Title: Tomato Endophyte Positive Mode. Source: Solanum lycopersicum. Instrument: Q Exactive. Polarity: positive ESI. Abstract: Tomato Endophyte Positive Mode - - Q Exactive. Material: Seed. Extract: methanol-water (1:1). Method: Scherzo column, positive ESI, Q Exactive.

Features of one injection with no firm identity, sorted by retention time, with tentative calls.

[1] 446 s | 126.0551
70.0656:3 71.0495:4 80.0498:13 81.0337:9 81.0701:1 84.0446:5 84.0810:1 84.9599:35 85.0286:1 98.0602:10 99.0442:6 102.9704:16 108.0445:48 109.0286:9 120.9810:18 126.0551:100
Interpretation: C6H8NO2+; most likely C6H7NO2 as [M+H]+. No structure assigned.
Candidates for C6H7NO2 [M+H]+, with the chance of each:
- 4-Aminocatechol, Nc1ccc(O)c(O)c1 0.19
- aminohydroquinone, Nc1cc(O)ccc1O 0.05
- something else 0.76
Fragment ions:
- 70.0656: C4H8N+
- 71.0495: C4H7O+
- 80.0498: C5H6N+
- 81.0337: C5H5O+
- 84.0446: C4H6NO+
- 98.0602: C5H8NO+
- 99.0442: C5H7O2+
- 108.0445: C6H6NO+
- 109.0286: C6H5O2+
- 126.0551: precursor

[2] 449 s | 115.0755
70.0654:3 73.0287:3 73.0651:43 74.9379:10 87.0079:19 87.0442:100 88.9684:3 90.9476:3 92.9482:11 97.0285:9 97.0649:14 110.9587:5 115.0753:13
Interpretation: C6H11O2+; most likely C6H10O2 as [M+H]+. No structure assigned.
Candidates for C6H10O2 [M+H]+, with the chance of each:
- Ethyl crotonate, CC=CC(=O)OCC 0.31
- Ethyl methacrylate, C=C(C)C(=O)OCC 0.03
- something else 0.66
Fragment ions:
- 73.0651: C4H9O+
- 87.0442: C4H7O2+
- 97.0649: C6H9O+
- 115.0753: precursor

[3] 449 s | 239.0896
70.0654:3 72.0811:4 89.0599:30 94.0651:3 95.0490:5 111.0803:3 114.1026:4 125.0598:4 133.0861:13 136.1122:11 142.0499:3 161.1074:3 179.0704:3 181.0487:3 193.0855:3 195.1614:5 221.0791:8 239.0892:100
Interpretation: Ion formula probably C10H16NaO5+. The call may need more than this one scan.
Fragment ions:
- 89.0599: C4H9O2+
- 95.0490: C6H7O+
- 111.0803: C7H11O+
- 125.0598: C7H9O2+
- 133.0861: C6H13O3+
- 179.0704: C10H11O3+
- 221.0791: C10H14NaO4+
- 239.0892: precursor
